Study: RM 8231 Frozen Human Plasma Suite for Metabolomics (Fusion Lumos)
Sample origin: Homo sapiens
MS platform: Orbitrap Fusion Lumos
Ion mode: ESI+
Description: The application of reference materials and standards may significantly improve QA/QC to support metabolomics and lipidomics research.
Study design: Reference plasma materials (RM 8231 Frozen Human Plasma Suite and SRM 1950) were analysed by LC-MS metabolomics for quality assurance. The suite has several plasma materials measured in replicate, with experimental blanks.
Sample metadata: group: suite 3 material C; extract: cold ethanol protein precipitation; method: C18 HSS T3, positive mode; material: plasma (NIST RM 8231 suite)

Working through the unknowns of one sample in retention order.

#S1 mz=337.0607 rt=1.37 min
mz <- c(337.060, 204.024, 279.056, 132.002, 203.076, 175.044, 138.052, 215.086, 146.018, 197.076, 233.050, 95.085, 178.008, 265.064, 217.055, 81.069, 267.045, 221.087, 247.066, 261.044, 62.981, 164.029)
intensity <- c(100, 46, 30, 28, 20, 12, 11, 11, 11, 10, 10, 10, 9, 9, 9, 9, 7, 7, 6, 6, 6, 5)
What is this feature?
Fragments with one fitting formula: 95.085 C7H11+, 81.069 C6H9+.

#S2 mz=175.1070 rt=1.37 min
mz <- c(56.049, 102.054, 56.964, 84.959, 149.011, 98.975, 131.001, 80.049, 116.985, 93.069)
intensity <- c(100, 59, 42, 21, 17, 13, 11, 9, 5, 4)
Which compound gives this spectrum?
C7H15N2O3+; most likely C7H14N2O3 as [M+H]+. No structure assigned. Likely class: Carboxylic acids and derivatives. A better scan would help confirm this. Confidence 0.90.
Peak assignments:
- 56.049 C3H6N+
- 80.049 C5H6N+
- 102.054 C4H8NO2+

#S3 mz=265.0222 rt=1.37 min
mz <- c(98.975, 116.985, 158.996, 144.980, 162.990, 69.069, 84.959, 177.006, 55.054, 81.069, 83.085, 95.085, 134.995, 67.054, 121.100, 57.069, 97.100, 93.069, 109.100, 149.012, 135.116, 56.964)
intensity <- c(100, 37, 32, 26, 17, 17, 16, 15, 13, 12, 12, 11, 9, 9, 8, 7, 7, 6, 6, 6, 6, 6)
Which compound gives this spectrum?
Probably not a sample metabolite as such: calcium adduct ion, CaC7H13O8+. A better scan would help confirm this. Confidence 0.90.
